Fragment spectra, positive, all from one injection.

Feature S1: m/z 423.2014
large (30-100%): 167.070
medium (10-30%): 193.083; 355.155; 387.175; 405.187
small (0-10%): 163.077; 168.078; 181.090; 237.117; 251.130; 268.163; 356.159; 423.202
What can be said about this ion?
[M+H]+ of C22H30O8; best candidate, uncertain: 5,5'-Dimethoxysecoisolariciresinol, COc1cc(CC(CO)C(CO)Cc2cc(OC)c(O)c(OC)c2)cc(OC)c1O. Retention 3.0 min.
Peaks: 167.070 C9H11O3+; 355.155 C21H23O5+; 405.187 C22H29O7+; 423.202 C22H31O8+ precursor
Chance of each structure for C22H30O8 [M+H]+: 5,5'-Dimethoxysecoisolariciresinol, COc1cc(CC(CO)C(CO)Cc2cc(OC)c(O)c(OC)c2)cc(OC)c1O, p=53%; none of these, p=47%

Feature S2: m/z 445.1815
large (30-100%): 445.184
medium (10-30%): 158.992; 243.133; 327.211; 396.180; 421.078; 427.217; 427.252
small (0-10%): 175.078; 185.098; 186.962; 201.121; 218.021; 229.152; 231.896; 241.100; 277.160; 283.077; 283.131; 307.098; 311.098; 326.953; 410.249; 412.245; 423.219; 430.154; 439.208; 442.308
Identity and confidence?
Best ion formula, uncertain: C22H30NaO8+. This scan alone may not settle the call. Retention 3.1 min.

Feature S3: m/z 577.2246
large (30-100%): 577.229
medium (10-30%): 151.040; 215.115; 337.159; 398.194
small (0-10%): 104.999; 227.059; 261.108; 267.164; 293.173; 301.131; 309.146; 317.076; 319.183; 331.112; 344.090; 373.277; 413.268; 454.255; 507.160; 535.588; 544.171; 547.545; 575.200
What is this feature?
Best ion formula, uncertain: C27H38NaO12+. This scan alone may not settle the call. Retention 3.0 min.
Peaks: 151.040 C8H7O3+; 261.108 C13H18NaO4+; 337.159 C16H26NaO6+; 577.229 C27H38NaO12+ precursor
Chance of each structure for C27H38O12 [M+Na]+: Ssioriside, COc1cc(CC(CO)C(COC2OCC(O)C(O)C2O)Cc2cc(OC)c(O)c(OC)c2)cc(OC)c1O, p=27%; none of these, p=73%

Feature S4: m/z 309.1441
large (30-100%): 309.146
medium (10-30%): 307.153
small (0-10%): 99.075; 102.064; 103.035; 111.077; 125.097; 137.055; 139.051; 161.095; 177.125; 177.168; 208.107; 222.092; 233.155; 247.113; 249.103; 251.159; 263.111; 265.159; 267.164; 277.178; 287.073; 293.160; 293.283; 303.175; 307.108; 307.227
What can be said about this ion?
Best ion formula, uncertain: C15H21N2O5+. This scan alone may not settle the call. Retention 3.0 min.

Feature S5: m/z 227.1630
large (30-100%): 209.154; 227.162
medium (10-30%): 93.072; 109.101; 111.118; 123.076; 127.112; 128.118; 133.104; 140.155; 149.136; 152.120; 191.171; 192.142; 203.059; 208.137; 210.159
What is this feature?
Best ion formula, uncertain: C13H23O3+. Retention 2.9 min.
Peaks: 109.101 C8H13+; 127.112 C8H15O+; 209.154 C13H21O2+; 227.162 C13H23O3+ precursor

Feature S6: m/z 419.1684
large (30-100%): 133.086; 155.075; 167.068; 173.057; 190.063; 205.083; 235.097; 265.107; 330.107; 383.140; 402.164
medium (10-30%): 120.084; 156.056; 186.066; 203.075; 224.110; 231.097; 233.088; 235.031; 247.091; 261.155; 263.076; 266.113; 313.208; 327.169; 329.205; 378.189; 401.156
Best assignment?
[M+H]+ of C22H26O8; best candidate, uncertain: syringaresinol, COc1cc(C2OCC3C(c4cc(OC)c(O)c(OC)c4)OCC23)cc(OC)c1O. Much of the strong signal is not assigned to this ion. Retention 3.0 min.

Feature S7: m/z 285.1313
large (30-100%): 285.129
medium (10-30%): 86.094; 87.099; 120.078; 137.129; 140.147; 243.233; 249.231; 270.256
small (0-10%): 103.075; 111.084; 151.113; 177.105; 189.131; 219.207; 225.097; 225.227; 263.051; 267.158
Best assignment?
The ion is C12H22NaO6+. Another ion of the same compound would help confirm this. Retention 3.0 min.

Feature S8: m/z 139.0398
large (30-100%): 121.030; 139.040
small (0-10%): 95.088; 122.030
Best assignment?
Best ion formula, uncertain: C7H7O3+. This scan alone may not settle the call. Retention 2.9 min.

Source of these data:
Source: Homo sapiens
Instrument: maXis
Preparation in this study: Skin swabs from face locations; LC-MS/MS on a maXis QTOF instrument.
Sample metadata: material: facial skin swab; treatment: Colgate facial cleanser; time: day 14, 0 hours after use
Dataset: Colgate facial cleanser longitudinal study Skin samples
